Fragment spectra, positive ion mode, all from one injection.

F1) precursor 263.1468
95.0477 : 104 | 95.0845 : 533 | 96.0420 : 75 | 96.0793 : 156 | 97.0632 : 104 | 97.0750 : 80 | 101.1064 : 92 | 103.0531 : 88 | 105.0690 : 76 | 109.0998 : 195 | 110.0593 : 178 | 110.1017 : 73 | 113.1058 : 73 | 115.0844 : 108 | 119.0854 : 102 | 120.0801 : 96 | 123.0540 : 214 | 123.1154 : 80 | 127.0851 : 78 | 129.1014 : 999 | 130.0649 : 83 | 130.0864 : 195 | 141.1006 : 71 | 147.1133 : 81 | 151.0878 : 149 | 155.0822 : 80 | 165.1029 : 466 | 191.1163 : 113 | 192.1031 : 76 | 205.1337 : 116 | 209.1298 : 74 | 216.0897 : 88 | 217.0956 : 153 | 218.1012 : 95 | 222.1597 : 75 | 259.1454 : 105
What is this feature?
Small ions: 115.0844 C5H11N2O+, 113.1058 C6H13N2+, 101.1064 C5H13N2+. Retention 6.1 min.

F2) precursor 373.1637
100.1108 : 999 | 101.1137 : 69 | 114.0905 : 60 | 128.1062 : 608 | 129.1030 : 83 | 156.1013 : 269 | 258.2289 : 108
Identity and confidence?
Formula candidates: C20H26N2O3P+ 0.24; C21H26ClN2O2+ 0.14. Small ions: 129.1030 C6H13N2O+, 100.1108 C6H14N+. Retention 6.2 min.

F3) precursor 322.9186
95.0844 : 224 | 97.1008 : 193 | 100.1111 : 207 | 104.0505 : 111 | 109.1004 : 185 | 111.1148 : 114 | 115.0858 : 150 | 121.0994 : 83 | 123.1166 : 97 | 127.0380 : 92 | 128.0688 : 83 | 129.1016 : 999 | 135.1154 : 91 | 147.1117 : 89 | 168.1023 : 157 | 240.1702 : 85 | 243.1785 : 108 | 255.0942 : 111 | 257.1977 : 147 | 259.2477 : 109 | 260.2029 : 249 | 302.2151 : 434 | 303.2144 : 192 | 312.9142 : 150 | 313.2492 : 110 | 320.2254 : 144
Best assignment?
Small ions: 115.0858 C5H11N2O+, 111.1148 C8H15+, 100.1111 C6H14N+, 97.1008 C7H13+. Retention 6.4 min.

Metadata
Species: Photorhabdus or Xenorhabdus
Acquired on: impact
Preparation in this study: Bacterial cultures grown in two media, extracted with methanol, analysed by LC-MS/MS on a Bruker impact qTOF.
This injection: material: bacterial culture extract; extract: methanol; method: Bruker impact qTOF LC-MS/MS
Dataset: PhotoXeno Thai screen
Keywords: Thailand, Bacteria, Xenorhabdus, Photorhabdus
